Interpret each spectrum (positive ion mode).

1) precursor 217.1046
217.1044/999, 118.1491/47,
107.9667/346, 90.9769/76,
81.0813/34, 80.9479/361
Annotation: Likely inorganic or metal-containing ion. Eluted at 5.4 min.

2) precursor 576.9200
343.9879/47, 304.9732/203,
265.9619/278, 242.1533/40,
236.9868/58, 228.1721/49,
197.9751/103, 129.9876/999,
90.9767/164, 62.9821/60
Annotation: Likely inorganic or metal-containing ion. Eluted at 5.4 min.

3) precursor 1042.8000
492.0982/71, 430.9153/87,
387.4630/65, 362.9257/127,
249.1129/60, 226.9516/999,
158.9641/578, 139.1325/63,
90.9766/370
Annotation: Probably not a sample metabolite as such: salt cluster ion, C15H11O26F6Na14+. Eluted at 5.4 min.

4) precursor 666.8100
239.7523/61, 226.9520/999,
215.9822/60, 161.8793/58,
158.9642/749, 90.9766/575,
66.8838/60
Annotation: Likely inorganic or metal-containing ion. Eluted at 5.5 min.

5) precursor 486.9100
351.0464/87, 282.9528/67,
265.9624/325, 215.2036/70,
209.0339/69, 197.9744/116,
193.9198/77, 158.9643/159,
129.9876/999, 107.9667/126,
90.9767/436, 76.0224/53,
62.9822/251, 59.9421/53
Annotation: Likely inorganic or metal-containing ion. Eluted at 5.5 min.

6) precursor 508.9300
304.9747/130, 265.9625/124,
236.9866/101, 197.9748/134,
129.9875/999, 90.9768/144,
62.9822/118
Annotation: Likely inorganic or metal-containing ion. Eluted at 5.5 min.

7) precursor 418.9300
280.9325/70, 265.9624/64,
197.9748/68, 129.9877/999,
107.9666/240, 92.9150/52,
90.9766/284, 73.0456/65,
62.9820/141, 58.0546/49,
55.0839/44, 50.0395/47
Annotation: Likely inorganic or metal-containing ion. Eluted at 5.6 min.

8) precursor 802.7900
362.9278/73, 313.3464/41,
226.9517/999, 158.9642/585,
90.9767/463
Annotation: Probably not a sample metabolite as such: salt cluster ion, C9H13O20Cl2Na11K+. Eluted at 5.7 min.

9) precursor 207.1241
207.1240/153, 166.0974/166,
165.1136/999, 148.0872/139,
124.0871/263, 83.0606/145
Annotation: Likely formula C10H14N4O ([M+H]+, ion C10H15N4O+). Eluted at 5.7 min.
Annotated peaks: 83.0606 = C4H7N2+; 124.0871 = C6H10N3+; 148.0872 = C8H10N3+; 165.1136 = C8H13N4+; 166.0974 = C8H12N3O+; 207.1240 = C10H15N4O+ precursor

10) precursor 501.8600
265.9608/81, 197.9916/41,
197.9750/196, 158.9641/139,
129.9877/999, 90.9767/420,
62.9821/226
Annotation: Likely inorganic or metal-containing ion. Eluted at 5.7 min.

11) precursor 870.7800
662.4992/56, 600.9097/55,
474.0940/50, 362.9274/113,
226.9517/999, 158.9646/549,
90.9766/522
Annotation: Probably not a sample metabolite as such: salt cluster ion, C9H8O17F12P2Na5K2+. Eluted at 5.7 min.

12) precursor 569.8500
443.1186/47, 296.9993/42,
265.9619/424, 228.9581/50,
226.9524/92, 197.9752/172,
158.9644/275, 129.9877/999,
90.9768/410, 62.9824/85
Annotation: Likely inorganic or metal-containing ion. Eluted at 5.7 min.

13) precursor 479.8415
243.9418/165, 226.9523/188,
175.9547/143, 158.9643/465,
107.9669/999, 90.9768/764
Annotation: Likely inorganic or metal-containing ion. Eluted at 5.7 min.

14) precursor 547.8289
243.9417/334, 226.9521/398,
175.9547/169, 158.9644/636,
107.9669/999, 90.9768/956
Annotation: Likely inorganic or metal-containing ion. Eluted at 5.7 min.

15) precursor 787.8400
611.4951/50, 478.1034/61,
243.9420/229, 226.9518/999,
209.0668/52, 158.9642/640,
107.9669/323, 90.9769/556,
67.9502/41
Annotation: Probably not a sample metabolite as such: salt cluster ion, C10H10NO23Na12+. Eluted at 5.7 min.

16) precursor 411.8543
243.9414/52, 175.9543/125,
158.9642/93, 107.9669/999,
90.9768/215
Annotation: Likely inorganic or metal-containing ion. Eluted at 5.7 min.

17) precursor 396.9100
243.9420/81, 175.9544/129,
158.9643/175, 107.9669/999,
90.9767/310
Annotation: Likely inorganic or metal-containing ion. Eluted at 5.7 min.

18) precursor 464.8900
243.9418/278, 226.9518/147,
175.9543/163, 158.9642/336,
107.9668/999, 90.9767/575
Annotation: Likely inorganic or metal-containing ion. Eluted at 5.8 min.

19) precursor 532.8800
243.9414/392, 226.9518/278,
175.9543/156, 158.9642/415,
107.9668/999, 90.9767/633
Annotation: Likely inorganic or metal-containing ion. Eluted at 5.8 min.

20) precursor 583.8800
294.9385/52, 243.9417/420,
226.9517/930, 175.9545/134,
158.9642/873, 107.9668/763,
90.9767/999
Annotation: Likely inorganic or metal-containing ion. Eluted at 5.8 min.

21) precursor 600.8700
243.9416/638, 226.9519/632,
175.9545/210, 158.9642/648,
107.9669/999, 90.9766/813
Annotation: Likely inorganic or metal-containing ion. Eluted at 5.8 min.

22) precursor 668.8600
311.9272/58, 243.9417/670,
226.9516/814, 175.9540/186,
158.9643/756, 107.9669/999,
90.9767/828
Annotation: Likely inorganic or metal-containing ion. Eluted at 5.8 min.

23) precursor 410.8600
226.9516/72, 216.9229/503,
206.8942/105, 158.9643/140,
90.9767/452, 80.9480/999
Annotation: Likely inorganic or metal-containing ion. Eluted at 5.8 min.

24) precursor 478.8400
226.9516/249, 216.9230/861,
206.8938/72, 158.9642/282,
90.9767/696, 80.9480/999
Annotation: Likely inorganic or metal-containing ion. Eluted at 5.8 min.

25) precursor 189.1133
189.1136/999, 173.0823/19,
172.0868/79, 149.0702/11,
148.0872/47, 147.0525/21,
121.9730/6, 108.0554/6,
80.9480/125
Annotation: The ion is C10H13N4+. Eluted at 5.8 min.

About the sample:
Instrument: Q Exactive
Run type: blank
Method: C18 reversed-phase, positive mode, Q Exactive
Project: SEED - Hyperbaric
Keywords: stool
Accession: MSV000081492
